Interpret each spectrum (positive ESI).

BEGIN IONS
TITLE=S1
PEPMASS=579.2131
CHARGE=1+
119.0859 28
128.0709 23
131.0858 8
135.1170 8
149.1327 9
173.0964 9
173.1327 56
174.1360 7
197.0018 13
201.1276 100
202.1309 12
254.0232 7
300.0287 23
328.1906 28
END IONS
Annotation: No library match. No confident formula. Small ions: 149.1327 C11H17+, 131.0858 C10H11+, 119.0859 C9H11+. tR 1968 s.

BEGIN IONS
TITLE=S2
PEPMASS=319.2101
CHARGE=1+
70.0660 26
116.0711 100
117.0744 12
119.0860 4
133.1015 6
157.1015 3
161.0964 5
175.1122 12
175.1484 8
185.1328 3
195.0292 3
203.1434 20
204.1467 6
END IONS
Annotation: Composition C19H28NO3+; not identified further. Likely class: Carboxylic acids and derivatives. The selected precursor is its M+1 isotope peak. Estimated probability 0.90. tR 1968 s.

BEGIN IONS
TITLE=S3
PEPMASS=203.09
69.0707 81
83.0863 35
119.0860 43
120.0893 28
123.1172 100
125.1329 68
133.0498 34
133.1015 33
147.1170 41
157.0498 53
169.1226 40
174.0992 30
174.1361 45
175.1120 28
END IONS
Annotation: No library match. No confident formula. Small ions: 133.1015 C10H13+, 119.0860 C9H11+. tR 1968 s.

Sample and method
Organism or sample type: Aspergillus aculeatus
Instrument: Q Exactive
Data set: FAC-MS A terreus
